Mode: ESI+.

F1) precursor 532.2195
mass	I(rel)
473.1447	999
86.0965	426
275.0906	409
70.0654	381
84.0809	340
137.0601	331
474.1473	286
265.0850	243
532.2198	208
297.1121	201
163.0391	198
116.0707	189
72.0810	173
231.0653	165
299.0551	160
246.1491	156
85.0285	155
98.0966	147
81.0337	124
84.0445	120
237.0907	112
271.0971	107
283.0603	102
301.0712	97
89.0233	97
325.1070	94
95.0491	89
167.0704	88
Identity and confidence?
Fragments with one fitting formula: 137.0601 C8H9O2+, 116.0707 C5H10NO2+, 98.0966 C6H12N+, 95.0491 C6H7O+, 89.0233 C3H5O3+, 86.0965 C5H12N+, 85.0285 C4H5O2+, 84.0809 C5H10N+, 84.0445 C4H6NO+, 81.0337 C5H5O+, 72.0810 C4H10N+, 70.0654 C4H8N+. Often a marker: 86.0965 (leucine or isoleucine immonium), 84.0809 (lysine or pipecolate immonium), 70.0654 (proline immonium); isomers are possible. Formula candidates: C27H34NO10+, score 0.11. RT 2.5 min.

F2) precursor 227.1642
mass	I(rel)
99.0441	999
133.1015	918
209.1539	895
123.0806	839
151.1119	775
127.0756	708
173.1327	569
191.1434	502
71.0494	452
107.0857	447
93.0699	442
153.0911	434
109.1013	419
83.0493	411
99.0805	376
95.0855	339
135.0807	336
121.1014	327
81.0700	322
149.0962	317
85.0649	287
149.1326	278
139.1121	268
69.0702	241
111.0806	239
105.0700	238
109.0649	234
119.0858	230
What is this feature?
Mass differences fit H2O to 209.1539, 2 H2O to 191.1434, 3 H2O to 173.1327. Fragments with one fitting formula: 151.1119 C10H15O+, 149.1326 C11H17+, 139.1121 C9H15O+, 127.0756 C7H11O2+, 123.0806 C8H11O+, 121.1014 C9H13+, 111.0806 C7H11O+, 109.1013 C8H13+, 109.0649 C7H9O+, 107.0857 C8H11+, 99.0805 C6H11O+, 99.0441 C5H7O2+, 95.0855 C7H11+, 93.0699 C7H9+, 85.0649 C5H9O+, 83.0493 C5H7O+, 81.0700 C6H9+, 71.0494 C4H7O+, 69.0702 C5H9+. RT 2.5 min.

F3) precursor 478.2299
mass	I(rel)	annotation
89.0597	999	C4H9O2+
133.0862	524	C6H13O3+
115.0391	286	C5H7O3+
90.0631	237
87.0441	207	C4H7O2+
107.0492	206	C7H7O+
134.0895	206
97.0285	191	C5H5O2+
133.0498	182	C5H9O4+
69.0338	113	C4H5O+
149.0962	99	C10H13O+
177.1123	94	C8H17O4+
149.0598	92	C9H9O2+
85.0285	84	C4H5O2+
178.1157	61
173.0964	52	C12H13O+
150.0762	50	C5H12NO4+
460.2831	49
Which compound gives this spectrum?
[M+NH4]+ of C21H32O11; probably CC(CCc1ccc(O)cc1)OC1OC(COC2OCC(O)(CO)C2O)C(O)C(O)C1O or a near isomer. Confidence 0.85. RT 2.6 min.
Chance of each structure for C21H32O11 [M+NH4]+: CC(CCc1ccc(O)cc1)OC1OC(COC2OCC(O)(CO)C2O)C(O)C(O)C1O, p=22%; none of these, p=78%

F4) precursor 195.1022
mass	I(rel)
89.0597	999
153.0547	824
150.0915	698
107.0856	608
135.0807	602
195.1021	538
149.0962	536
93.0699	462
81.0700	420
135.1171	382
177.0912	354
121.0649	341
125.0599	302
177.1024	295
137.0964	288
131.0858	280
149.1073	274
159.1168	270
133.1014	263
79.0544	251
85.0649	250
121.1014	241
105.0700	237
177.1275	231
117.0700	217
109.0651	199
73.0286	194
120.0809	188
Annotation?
Mass differences fit H2O to 177.0912, C3H6 to 153.0547, CH2O2 to 149.0962, C2H4O2 to 135.0807. Fragments with one fitting formula: 153.0547 C8H9O3+, 150.0915 C9H12NO+, 149.0962 C10H13O+, 137.0964 C9H13O+, 135.1171 C10H15+, 135.0807 C9H11O+, 133.1014 C10H13+, 131.0858 C10H11+, 125.0599 C7H9O2+, 121.1014 C9H13+, 121.0649 C8H9O+, 120.0809 C8H10N+, 117.0700 C9H9+, 109.0651 C7H9O+, 107.0856 C8H11+, 105.0700 C8H9+, 93.0699 C7H9+, 89.0597 C4H9O2+, 85.0649 C5H9O+, 81.0700 C6H9+, 79.0544 C6H7+, 73.0286 C3H5O2+. Often a marker: 120.0809 (phenylalanine immonium), 89.0597 (polyethylene glycol unit); isomers are possible. RT 2.6 min.

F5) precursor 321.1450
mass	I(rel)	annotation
164.0706	999	C9H10NO2+
182.0815	867	C9H12NO3+
116.0708	167	C5H10NO2+
134.1178	166	C6H16NO2+
136.0760	141	C8H10NO+
122.0602	117	C7H8NO+
178.0864	106	C10H12NO2+
165.0740	99
188.0710	94	C11H10NO2+
183.0848	84
70.0654	75	C4H8N+
120.0810	65	C8H10N+
146.0602	62	C9H8NO+
84.0809	60	C5H10N+
111.0806	59	C7H11O+
81.0336	56	C5H5O+
304.1176	55	C16H18NO5+ (loss of NH3)
321.1453	48	precursor
110.0602	46	C6H8NO+
303.1705	45
303.1347	43	C16H19N2O4+ (loss of H2O)
190.1076	41	C8H16NO4+
149.0963	41	C10H13O+
What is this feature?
Best ion formula, uncertain: C16H21N2O5+. This spectrum alone may not be enough to confirm it. Confidence 0.62. RT 2.6 min.

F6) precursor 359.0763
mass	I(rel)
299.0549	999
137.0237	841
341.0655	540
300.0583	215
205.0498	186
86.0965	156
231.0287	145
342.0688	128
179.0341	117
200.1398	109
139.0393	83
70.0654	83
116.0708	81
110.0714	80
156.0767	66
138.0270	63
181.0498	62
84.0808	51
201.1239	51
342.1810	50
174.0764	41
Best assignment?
Mass differences fit H2O to 341.0655, C2H4O2 to 299.0549. Fragments with one fitting formula: 156.0767 C6H10N3O2+, 139.0393 C7H7O3+, 116.0708 C5H10NO2+, 110.0714 C5H8N3+, 86.0965 C5H12N+, 84.0808 C5H10N+, 70.0654 C4H8N+. Often a marker: 86.0965 (leucine or isoleucine immonium); isomers are possible. RT 2.6 min.

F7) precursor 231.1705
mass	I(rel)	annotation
72.0810	999	C4H10N+
86.0965	353	C5H12N+
214.1440	296	C11H20NO3+ (loss of NH3)
196.1337	155	C11H18NO2+ (loss of H2O + NH3)
132.1022	77	C6H14NO2+ (loss of C5H9NO)
55.0547	57	C4H7+
135.1170	56	C10H15+ (loss of CH8N2O3)
167.1067	55	C10H15O2+ (loss of CH8N2O)
62.0605	55	C2H8NO+
231.1694	51	precursor
184.1699	45
73.0844	40
Annotation?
C11H23N2O3+; most likely C11H22N2O3 as [M+H]+. No structure assigned. Confidence 0.97. RT 2.6 min.
Chance of each structure for C11H22N2O3 [M+H]+: Valylleucine, CC(C)CC(NC(=O)C(N)C(C)C)C(=O)O, p=17%; ValylIsoleucine, CCC(C)C(NC(=O)C(N)C(C)C)C(=O)O, p=11%; none of these, p=72%

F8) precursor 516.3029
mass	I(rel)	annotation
89.0597	999	C4H9O2+
86.0966	535
133.0861	502	C6H13O3+
70.0655	476
84.0809	469
99.0440	437	C5H7O2+
87.0442	407	C4H7O2+
111.0442	371	C6H7O2+
116.0709	333
72.0811	289
155.0704	230	C8H11O3+
81.0336	223	C5H5O+
84.0445	204
83.0493	200	C5H7O+
102.0551	168
69.0338	166	C4H5O+
85.0286	145	C4H5O2+
91.8885	136
299.0552	134
120.0812	124
173.0809	118	C8H13O4+
499.2746	110	C22H43O12+ (loss of NH3)
110.0714	110
136.0761	107
167.0705	105	C9H11O3+
129.1028	96
131.0703	91	C6H11O3+
55.0548	91	C4H7+
Identity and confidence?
Best ion formula, uncertain: C22H46NO12+. Confidence 0.70. RT 2.6 min.

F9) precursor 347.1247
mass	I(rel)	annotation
347.1240	999	precursor
301.1186	291	C16H17N2O4+ (loss of CH2O2)
287.1026	266	C15H15N2O4+ (loss of C2H4O2)
241.0969	232	C14H13N2O2+
114.0664	204
226.0862	184	C14H12NO2+
209.1174	182
182.0816	175	C9H12NO3+
166.0499	159	C8H8NO3+
138.0553	153	C7H8NO2+
86.0965	147	C5H12N+
269.0917	144	C15H13N2O3+ (loss of C2H6O3)
268.0968	140	C16H14NO3+ (loss of CH5NO3)
164.0706	126	C9H10NO2+
187.1444	122
70.0654	121	C4H8N+
329.1151	114
137.0602	114	C8H9O2+
286.1075	113	C16H16NO4+ (loss of CH3NO2)
84.0809	112	C5H10N+
116.0707	111	C5H10NO2+
107.0492	89	C7H7O+
311.1031	89	C17H15N2O4+ (loss of 2 H2O)
136.0761	85	C8H10NO+
123.0442	80	C7H7O2+
295.1907	79
240.1013	76	C15H14NO2+
95.0491	75	C6H7O+
What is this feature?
Best ion formula, uncertain: C17H19N2O6+. This scan alone may not settle the call. Confidence 0.76. RT 2.6 min.

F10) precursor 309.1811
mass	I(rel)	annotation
309.1808	999	precursor
96.0444	701	C5H6NO+
86.0965	274	C5H12N+
130.0866	170	C6H12NO2+
132.1022	112	C6H14NO2+
74.0239	90	C2H4NO2+
112.0759	89	C6H10NO+
83.0493	61	C5H7O+
57.0704	58	C4H9+
120.0809	43	C8H10N+
141.0660	41	C6H9N2O2+
234.0864	41
125.0962	40	C8H13O+
81.0337	38	C5H5O+
166.0865	37	C9H12NO2+
70.0654	36	C4H8N+
69.0702	36	C5H9+
293.1501	33	C15H21N2O4+ (loss of CH4)
97.0478	32
95.0492	31	C6H7O+
172.1336	31	C9H18NO2+
263.1754	31	C15H23N2O2+ (loss of CH2O2)
84.0809	30	C5H10N+
99.0440	30	C5H7O2+
123.0806	30	C8H11O+
109.0649	30	C7H9O+
150.0916	29	C9H12NO+
95.0855	29	C7H11+
What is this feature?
Best ion formula, uncertain: C16H25N2O4+. This scan alone may not settle the call. Confidence 0.68. RT 2.6 min.

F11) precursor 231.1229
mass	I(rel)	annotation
83.0856	999	C6H11+
175.0967	578	C8H15O4+ (loss of C3H4O)
111.0806	493	C7H11O+
231.1227	450	precursor
157.0859	407	C8H13O3+ (loss of C3H6O2)
213.1124	391	C11H17O4+ (loss of H2O)
184.1700	261
121.1014	238	C9H13+
55.0547	224	C4H7+
167.1068	179	C10H15O2+ (loss of CH2O2 + H2O)
69.0702	142	C5H9+
72.0810	134
149.0963	124	C10H13O+ (loss of CH6O4)
93.0699	122	C7H9+
129.0912	117	C7H13O2+
139.0757	107	C8H11O2+ (loss of C3H8O3)
57.0340	100	C3H5O+
95.0856	85	C7H11+
107.0856	78	C8H11+
131.0859	78	C10H11+
79.0544	75	C6H7+
86.0965	71
135.1171	69	C10H15+ (loss of CH4O5)
139.1121	68	C9H15O+ (loss of C2H4O4)
67.0545	68	C5H7+
84.0890	66
121.0650	65	C8H9O+
195.1021	65	C11H15O3+ (loss of 2 H2O)
Identity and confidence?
C11H19O5+; most likely C11H18O5 as [M+H]+. No structure assigned. Confidence 0.88. RT 2.6 min.
Chance of each structure for C11H18O5 [M+H]+: 8-(oxiran-2-ylmethoxy)-8-oxooctanoic acid, O=C(O)CCCCCCC(=O)OCC1CO1, p=28%; none of these, p=72%

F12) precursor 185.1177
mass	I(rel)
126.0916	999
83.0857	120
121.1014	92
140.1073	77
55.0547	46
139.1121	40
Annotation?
C10H17O3+; most likely C10H16O3 as [M+H]+. No structure assigned. Much of the strong signal is not assigned to this ion. RT 2.6 min.

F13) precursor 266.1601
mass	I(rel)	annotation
213.1124	999	C11H17O4+ (loss of 2 H2O + NH3)
231.1229	944	C11H19O5+ (loss of H2O + NH3)
175.0967	510	C8H15O4+ (loss of C3H9NO2)
167.1068	400	C10H15O2+ (loss of CH9NO4)
83.0856	367	C6H11+
157.0860	307	C8H13O3+
185.1176	297	C10H17O3+ (loss of CH7NO3)
121.1014	259	C9H13+
111.0806	239	C7H11O+
149.0963	203	C10H13O+
249.1121	172
249.1481	152
214.1158	149
195.1021	145	C11H15O3+ (loss of H9NO3)
231.1379	142
131.0858	115	C10H11+
99.0441	111	C5H7O2+
232.1257	103
139.0757	93	C8H11O2+
139.1121	91	C9H15O+
107.0856	91	C8H11+
189.1278	88
109.0650	83	C7H9O+
191.1070	82
171.1169	79
135.0808	74	C9H11O+
55.0547	71	C4H7+
173.0964	70
Which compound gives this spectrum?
Tentatively the lipid MG 8:1;O2 (C11H20O6, [M+NH4]+). Confidence 0.78. RT 2.6 min.

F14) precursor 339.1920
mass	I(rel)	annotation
196.0974	999	C10H14NO3+
197.0814	159	C10H13O4+
126.0916	156	C7H12NO+
197.1007	113
182.0816	62	C9H12NO3+
83.0857	52	C6H11+
194.1181	51	C11H16NO2+
121.0650	50	C8H9O+
Which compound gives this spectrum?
C17H27N2O5+; most likely C17H26N2O5 as [M+H]+. No structure assigned. This scan alone may not settle the call. Confidence 0.73. RT 2.6 min.

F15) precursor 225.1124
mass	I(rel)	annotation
119.0858	999	C9H11+
123.0806	634	C8H11O+
99.0441	462	C5H7O2+
179.1069	445	C11H15O2+ (loss of CH2O2)
133.1015	439	C10H13+ (loss of C2H4O4)
149.0963	422	C10H13O+ (loss of C2H4O3)
151.1119	358	C10H15O+ (loss of C2H2O3)
165.0911	341	C10H13O2+ (loss of C2H4O2)
209.1539	336
161.0961	317	C11H13O+ (loss of CH2O2 + H2O)
137.0964	287	C9H13O+ (loss of C3H4O3)
207.1383	266
109.1013	238	C8H13+
71.0494	231	C4H7O+
121.1014	207	C9H13+
167.1068	205	C10H15O2+ (loss of C2H2O2)
107.0856	201	C8H11+
99.0805	198	C6H11O+
191.1434	172
125.0963	161	C8H13O+
93.0699	143	C7H9+
127.1120	140	C8H15O+ (loss of C4H2O3)
91.0542	131	C7H7+
135.0807	131	C9H11O+ (loss of C3H6O3)
173.1327	116
105.0700	116	C8H9+
131.0859	107	C10H11+ (loss of C2H6O4)
180.1020	104
What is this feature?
C12H17O4+; most likely C12H16O4 as [M+H]+. No structure assigned. Confidence 0.86. RT 2.7 min.

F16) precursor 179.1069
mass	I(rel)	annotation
119.0858	999	C9H11+ (loss of C2H4O2)
133.1015	367	C10H13+ (loss of CH2O2)
179.1069	228	precursor
89.0598	190
91.0543	188	C7H7+ (loss of C4H8O2)
161.0961	182	C11H13O+ (loss of H2O)
152.0708	145
107.0704	137
111.9685	126
137.0965	118	C9H13O+ (loss of C2H2O)
105.0700	98	C8H9+ (loss of C3H6O2)
139.0393	96
121.1015	90	C9H13+ (loss of C2H2O2)
120.0891	88
135.0919	77
85.0285	75	C4H5O2+ (loss of C7H10)
132.0811	71
73.0287	71	C3H5O2+
55.0547	71	C4H7+
117.0700	69	C9H9+ (loss of C2H6O2)
107.0855	66	C8H11+ (loss of C3H4O2)
163.1329	64
121.0650	62	C8H9O+ (loss of C3H6O)
101.0963	59
57.0704	59	C4H9+
93.0699	58	C7H9+ (loss of C4H6O2)
81.0701	51	C6H9+ (loss of C5H6O2)
127.0392	50
What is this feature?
C11H15O2+; most likely C11H14O2 as [M+H]+. No structure assigned. Confidence 0.72. RT 2.7 min.

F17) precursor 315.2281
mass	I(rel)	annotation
201.1239	999	C9H17N2O3+
98.0965	972	C6H12N+
84.0809	358	C5H10N+
315.2278	238	precursor
126.0916	186	C7H12NO+
157.1336	177	C8H17N2O+
142.0865	115	C7H12NO2+
269.2223	108	C15H29N2O2+ (loss of CH2O2)
171.1493	106	C9H19N2O+
128.1072	93	C7H14NO+
202.1274	87
99.0998	63
86.0965	58	C5H12N+
112.1122	40	C7H14N+
145.1338	40	C7H17N2O+
Identity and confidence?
Best ion formula, uncertain: C16H31N2O4+. Confidence 0.77. RT 2.7 min.

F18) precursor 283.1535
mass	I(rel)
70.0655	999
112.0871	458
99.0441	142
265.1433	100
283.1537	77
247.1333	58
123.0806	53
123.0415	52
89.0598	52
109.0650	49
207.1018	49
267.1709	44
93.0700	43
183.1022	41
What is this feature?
Mass differences fit H2O to 265.1433. Fragments with one fitting formula: 123.0806 C8H11O+, 112.0871 C5H10N3+, 99.0441 C5H7O2+, 89.0598 C4H9O2+, 70.0655 C4H8N+. Often a marker: 70.0655 (proline immonium); isomers are possible. RT 2.7 min.

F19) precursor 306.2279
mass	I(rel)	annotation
164.0706	999
180.1021	862
125.0237	755	C6H5O3+
89.0597	682	C4H9O2+
81.0336	671	C5H5O+
229.0860	572
288.1217	548
59.0496	504	C3H7O+
136.0761	300
191.0821	290
126.0917	272
165.0742	270
99.0441	234	C5H7O2+
207.1382	222	C13H19O2+ (loss of C2H13NO3)
133.0863	219	C6H13O3+
211.0755	209
181.1058	200
246.1119	194
73.0287	192	C3H5O2+
128.0707	191
72.0447	187
143.1071	185	C8H15O2+
109.0650	183	C7H9O+
72.0811	182
243.1595	181	C13H23O4+ (loss of C2H9NO)
260.1284	179
116.0709	176
137.0600	169	C8H9O2+
Identity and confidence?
Best ion formula, uncertain: C15H32NO5+. This scan alone may not settle the call. Confidence 0.76. RT 2.7 min.

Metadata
Sample origin: Homo sapiens
MS platform: Q Exactive
Study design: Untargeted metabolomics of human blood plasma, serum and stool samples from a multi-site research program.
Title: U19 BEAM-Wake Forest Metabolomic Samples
